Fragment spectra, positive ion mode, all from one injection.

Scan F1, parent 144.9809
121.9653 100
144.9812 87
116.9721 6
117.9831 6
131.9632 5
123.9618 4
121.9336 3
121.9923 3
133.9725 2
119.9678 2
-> Reads as inorganic or metal-containing ion. Eluted at 862 s.

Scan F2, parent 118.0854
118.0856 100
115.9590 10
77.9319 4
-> Tentative composition C5H12NO2+. This scan alone may not settle the call. Eluted at 820 s.

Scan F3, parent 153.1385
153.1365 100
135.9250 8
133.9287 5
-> Tentative composition C9H17N2+. This scan alone may not settle the call. Eluted at 862 s.

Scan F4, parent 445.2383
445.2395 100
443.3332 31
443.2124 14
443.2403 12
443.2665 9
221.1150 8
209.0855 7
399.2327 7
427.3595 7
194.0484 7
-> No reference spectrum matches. Formula: undetermined. Precursor loses CH2O2 to 399.2327. Eluted at 830 s.

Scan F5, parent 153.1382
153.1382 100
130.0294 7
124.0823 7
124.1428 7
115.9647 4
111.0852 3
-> Tentative composition C9H17N2+. Eluted at 814 s.

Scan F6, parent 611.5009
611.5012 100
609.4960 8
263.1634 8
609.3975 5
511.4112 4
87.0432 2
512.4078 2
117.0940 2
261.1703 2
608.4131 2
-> Tentative composition C40H67O4+. This scan alone may not settle the call. Eluted at 818 s.

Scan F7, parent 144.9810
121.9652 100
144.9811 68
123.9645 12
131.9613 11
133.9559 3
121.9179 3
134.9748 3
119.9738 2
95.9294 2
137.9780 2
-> Reads as inorganic or metal-containing ion. Eluted at 863 s.

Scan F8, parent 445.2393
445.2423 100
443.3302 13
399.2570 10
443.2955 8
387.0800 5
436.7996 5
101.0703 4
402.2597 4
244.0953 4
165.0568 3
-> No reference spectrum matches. Formula: undetermined. Small ions: 101.0703 C4H9N2O+. Eluted at 843 s.

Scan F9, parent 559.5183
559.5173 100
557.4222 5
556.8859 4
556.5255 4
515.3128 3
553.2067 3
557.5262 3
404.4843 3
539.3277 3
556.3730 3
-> Tentative composition C34H68N2NaO2+. This ion alone may not settle the call. Eluted at 865 s.

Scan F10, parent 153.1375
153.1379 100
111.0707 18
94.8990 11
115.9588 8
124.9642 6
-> Tentative composition C9H17N2+. This scan alone may not settle the call. Eluted at 806 s.

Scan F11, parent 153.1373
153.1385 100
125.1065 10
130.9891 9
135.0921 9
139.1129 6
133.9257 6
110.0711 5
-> Tentative composition C9H17N2+. This scan alone may not settle the call. Eluted at 823 s.

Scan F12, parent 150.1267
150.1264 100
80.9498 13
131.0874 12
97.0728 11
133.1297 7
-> Tentative composition C10H16N+. This scan alone may not settle the call. Eluted at 818 s.

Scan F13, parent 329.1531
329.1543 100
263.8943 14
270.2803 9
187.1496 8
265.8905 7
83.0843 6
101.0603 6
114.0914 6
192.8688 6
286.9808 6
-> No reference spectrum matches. Formula: undetermined. Small ions: 114.0914 C6H12NO+, 83.0843 C6H11+. Eluted at 827 s.

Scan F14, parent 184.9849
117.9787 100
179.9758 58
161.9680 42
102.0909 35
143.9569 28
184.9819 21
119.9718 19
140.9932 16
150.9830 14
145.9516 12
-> Reads as inorganic or metal-containing ion. Eluted at 862 s.

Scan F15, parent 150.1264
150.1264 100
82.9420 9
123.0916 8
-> Tentative composition C10H16N+. This scan alone may not settle the call. Eluted at 807 s.

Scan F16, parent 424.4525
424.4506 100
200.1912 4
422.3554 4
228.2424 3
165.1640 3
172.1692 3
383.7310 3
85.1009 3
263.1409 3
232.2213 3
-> Tentative composition C28H58NO+. This scan alone may not settle the call. Eluted at 821 s.

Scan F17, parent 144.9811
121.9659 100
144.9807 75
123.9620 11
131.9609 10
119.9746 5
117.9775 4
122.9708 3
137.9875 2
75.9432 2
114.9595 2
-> Reads as inorganic or metal-containing ion. Eluted at 864 s.

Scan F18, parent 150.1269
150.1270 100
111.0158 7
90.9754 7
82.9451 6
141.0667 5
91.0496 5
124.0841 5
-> Tentative composition C10H16N+. Eluted at 827 s.

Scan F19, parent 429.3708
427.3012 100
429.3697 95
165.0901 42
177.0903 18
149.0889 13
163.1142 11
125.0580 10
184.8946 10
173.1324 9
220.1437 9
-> Tentative composition C29H49O2+. Eluted at 832 s.

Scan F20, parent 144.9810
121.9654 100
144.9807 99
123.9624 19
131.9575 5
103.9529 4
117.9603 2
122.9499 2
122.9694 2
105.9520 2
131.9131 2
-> Reads as inorganic or metal-containing ion. Eluted at 831 s.

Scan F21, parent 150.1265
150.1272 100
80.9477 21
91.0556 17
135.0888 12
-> Composition C10H16N+; not identified further. This scan alone may not settle the call. Eluted at 862 s.

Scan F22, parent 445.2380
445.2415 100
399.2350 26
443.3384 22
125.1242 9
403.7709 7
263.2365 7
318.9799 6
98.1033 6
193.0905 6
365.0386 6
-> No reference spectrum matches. Formula: undetermined. Eluted at 833 s.

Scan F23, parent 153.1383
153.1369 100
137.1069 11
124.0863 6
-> Tentative composition C9H17N2+. This scan alone may not settle the call. Eluted at 841 s.
Fragment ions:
- 137.1069: C8H13N2+
- 153.1369: precursor

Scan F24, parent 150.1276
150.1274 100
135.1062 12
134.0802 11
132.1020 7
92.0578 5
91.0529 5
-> Tentative composition C10H16N+. Eluted at 863 s.

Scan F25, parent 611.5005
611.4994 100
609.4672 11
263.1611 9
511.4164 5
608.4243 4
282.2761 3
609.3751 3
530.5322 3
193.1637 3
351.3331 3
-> Tentative composition C40H67O4+. This scan alone may not settle the call. Eluted at 811 s.

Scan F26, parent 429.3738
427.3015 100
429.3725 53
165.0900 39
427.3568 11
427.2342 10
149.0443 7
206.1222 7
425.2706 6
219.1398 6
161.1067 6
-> Tentative composition C29H49O2+. This scan alone may not settle the call. Eluted at 831 s.

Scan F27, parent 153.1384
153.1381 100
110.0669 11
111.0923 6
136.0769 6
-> Tentative composition C9H17N2+. Eluted at 865 s.

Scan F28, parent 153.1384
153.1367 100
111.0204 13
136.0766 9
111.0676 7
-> Tentative composition C9H17N2+. This scan alone may not settle the call. Eluted at 822 s.

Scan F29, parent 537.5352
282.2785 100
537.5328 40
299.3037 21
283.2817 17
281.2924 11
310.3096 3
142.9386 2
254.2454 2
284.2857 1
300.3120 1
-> Tentatively N-[2-(hexadecanoylamino)ethyl]hexadecanamide, CCCCCCCCCCCCCCCC(=O)NCCNC(=O)CCCCCCCCCCCCCCC or a related isomer (C34H68N2O2, [M+H]+). Likely class: Fatty Acyls. Eluted at 855 s.
Ranked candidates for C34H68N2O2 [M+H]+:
- N-[2-(hexadecanoylamino)ethyl]hexadecanamide, CCCCCCCCCCCCCCCC(=O)NCCNC(=O)CCCCCCCCCCCCCCC (0.40)
- other (0.60)
Fragment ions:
- 281.2924: C18H37N2+
- 282.2785: C18H36NO+
- 299.3037: C18H39N2O+
- 537.5328: precursor

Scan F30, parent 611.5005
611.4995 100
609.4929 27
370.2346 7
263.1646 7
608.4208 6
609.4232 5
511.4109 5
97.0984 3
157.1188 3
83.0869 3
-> Tentative composition C40H67O4+. This scan alone may not settle the call. Eluted at 811 s.

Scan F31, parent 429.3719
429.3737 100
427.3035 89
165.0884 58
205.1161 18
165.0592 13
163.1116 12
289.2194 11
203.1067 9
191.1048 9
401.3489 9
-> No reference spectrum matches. Formula: undetermined. Small ions: 163.1116 C11H15O+. Eluted at 815 s.

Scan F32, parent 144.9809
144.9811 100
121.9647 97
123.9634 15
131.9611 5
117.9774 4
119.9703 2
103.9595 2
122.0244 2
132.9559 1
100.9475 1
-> Reads as inorganic or metal-containing ion. Eluted at 861 s.

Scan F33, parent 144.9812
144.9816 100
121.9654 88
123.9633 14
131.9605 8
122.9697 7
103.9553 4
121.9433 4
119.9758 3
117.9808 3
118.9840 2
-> Reads as inorganic or metal-containing ion. Eluted at 830 s.

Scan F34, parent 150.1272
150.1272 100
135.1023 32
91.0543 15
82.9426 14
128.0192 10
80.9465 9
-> Composition C10H16N+; not identified further. Eluted at 865 s.

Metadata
Organism or sample type: Mus musculus
Acquired on: maXis
Material: feces
Treatment: control with PIC
Project: CalTech murine model autism study
Accession: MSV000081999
